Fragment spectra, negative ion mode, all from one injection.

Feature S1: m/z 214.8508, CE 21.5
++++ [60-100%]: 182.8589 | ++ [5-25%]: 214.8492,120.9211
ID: Reads as inorganic or metal-containing ion. A better scan would help confirm this. The spectrum may be mixed. tR 28.1 min.

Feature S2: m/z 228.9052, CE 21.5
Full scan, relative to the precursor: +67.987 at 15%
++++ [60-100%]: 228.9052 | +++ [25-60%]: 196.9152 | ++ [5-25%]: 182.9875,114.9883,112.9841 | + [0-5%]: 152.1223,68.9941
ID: Reads as inorganic or metal-containing ion. tR 28.1 min.

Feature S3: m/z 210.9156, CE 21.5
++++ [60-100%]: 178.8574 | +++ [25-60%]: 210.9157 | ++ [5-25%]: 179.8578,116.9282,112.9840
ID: Reads as inorganic or metal-containing ion. The spectrum may be mixed. tR 28.1 min.

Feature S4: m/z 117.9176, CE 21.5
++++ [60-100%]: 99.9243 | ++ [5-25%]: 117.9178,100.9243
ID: Reads as inorganic or metal-containing ion. A better scan would help confirm this. The spectrum may be mixed. tR 28.1 min.

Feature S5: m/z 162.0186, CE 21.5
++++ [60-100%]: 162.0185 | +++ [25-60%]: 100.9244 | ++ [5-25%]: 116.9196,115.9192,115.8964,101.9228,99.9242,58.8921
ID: Reads as inorganic or metal-containing ion. The spectrum may be mixed. tR 28.1 min.

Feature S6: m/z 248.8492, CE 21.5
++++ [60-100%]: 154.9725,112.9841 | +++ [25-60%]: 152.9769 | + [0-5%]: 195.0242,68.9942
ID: Reads as inorganic or metal-containing ion. The spectrum may be mixed. tR 28.1 min.

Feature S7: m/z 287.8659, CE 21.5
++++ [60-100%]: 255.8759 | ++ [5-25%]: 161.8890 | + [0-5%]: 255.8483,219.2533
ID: Reads as inorganic or metal-containing ion. A better scan would help confirm this. tR 28.1 min.

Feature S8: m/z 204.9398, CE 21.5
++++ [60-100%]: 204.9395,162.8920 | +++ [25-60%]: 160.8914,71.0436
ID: Reads as inorganic or metal-containing ion. A better scan would help confirm this. tR 28.1 min.

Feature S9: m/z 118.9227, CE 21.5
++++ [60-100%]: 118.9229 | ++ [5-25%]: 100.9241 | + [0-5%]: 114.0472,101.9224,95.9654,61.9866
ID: Reads as inorganic or metal-containing ion. The spectrum may be mixed. tR 28.1 min.

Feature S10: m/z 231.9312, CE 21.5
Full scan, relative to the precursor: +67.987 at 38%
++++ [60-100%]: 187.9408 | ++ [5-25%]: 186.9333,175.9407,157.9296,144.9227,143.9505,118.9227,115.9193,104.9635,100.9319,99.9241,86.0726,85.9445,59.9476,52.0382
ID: Reads as inorganic or metal-containing ion. tR 28.1 min.

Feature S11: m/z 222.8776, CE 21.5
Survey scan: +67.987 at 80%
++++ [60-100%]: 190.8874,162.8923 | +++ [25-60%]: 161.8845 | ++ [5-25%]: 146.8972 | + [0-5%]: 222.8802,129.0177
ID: Reads as inorganic or metal-containing ion. tR 28.1 min.

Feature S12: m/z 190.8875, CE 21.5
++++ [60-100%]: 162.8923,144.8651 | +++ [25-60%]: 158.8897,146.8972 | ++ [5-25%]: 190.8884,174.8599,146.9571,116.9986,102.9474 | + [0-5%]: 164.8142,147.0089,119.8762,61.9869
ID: Reads as inorganic or metal-containing ion. The spectrum may be mixed. tR 28.1 min.

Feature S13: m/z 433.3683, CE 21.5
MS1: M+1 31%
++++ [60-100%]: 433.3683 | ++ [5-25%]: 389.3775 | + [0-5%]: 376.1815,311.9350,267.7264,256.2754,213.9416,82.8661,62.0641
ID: Ion formula C28H49O3-; adduct and structure open. A better scan would help confirm this. tR 28.1 min.

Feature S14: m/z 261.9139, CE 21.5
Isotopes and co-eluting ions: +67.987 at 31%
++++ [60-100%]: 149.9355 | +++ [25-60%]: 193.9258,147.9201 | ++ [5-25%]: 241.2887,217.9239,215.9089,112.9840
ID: Reads as inorganic or metal-containing ion. tR 28.1 min.

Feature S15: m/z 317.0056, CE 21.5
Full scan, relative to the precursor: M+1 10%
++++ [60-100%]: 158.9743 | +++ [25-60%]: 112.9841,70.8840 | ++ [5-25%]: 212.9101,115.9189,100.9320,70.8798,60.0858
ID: Reads as inorganic or metal-containing ion. A better scan would help confirm this. tR 28.1 min.

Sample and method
Source: Solanum lycopersicum
Acquired on: Thermo Q Exactive Plus Orbitrap
Method: C30 reversed phase, negative mode
Extract: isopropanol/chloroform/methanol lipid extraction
Material: roots
Strain: Moneymaker
Treatment: hypoxia (48 h waterlogging)
This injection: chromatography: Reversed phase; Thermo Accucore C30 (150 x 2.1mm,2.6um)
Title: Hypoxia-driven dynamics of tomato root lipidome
